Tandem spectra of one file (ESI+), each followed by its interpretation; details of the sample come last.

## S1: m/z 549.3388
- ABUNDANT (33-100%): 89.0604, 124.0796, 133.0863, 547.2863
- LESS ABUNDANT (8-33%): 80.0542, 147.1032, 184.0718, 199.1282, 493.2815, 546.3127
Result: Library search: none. No formula scored well. Elutes at 4.0 min.

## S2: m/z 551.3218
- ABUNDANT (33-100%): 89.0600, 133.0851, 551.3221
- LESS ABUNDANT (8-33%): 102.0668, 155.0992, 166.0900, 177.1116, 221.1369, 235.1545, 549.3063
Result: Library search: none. No formula scored well. Low-mass fragments fit 89.0600 C4H9O2+. Often a marker: 89.0600 (polyethylene glycol unit); isomers are possible. Elutes at 3.9 min.

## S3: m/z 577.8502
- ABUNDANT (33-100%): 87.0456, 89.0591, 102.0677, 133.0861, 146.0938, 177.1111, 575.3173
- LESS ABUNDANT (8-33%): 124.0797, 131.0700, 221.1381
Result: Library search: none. No formula scored well. Low-mass fragments fit 131.0700 C6H11O3+, 89.0591 C4H9O2+. Often a marker: 89.0591 (polyethylene glycol unit); isomers are possible. Elutes at 4.0 min.

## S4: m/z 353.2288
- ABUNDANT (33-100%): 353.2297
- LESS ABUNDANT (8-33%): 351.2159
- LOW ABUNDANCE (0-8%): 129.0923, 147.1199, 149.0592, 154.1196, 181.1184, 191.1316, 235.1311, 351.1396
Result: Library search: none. No formula scored well. Elutes at 4.0 min.

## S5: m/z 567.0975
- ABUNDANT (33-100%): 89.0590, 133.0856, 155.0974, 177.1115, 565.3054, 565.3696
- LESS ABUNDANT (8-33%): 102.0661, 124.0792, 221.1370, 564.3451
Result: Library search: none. No formula scored well. Low-mass fragments fit 102.0661 C3H8N3O+, 89.0590 C4H9O2+. Often a marker: 89.0590 (polyethylene glycol unit); isomers are possible. Elutes at 4.0 min.

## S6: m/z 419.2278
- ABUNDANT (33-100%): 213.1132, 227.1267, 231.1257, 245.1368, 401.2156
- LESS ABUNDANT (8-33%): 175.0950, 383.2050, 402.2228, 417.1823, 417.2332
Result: Ion formula probably C21H31N4O5+. A better scan would help confirm this. Elutes at 4.0 min.

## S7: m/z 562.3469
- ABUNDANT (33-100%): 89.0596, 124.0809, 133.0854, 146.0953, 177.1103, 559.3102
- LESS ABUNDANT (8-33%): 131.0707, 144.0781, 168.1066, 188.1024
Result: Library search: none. No formula scored well. Low-mass fragments fit 131.0707 C6H11O3+, 89.0596 C4H9O2+. Often a marker: 89.0596 (polyethylene glycol unit); isomers are possible. Elutes at 4.0 min.

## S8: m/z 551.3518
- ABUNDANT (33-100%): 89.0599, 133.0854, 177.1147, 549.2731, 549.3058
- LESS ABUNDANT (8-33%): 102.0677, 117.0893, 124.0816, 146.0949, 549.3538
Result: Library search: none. No formula scored well. Low-mass fragments fit 89.0599 C4H9O2+. Often a marker: 89.0599 (polyethylene glycol unit); isomers are possible. Elutes at 4.0 min.
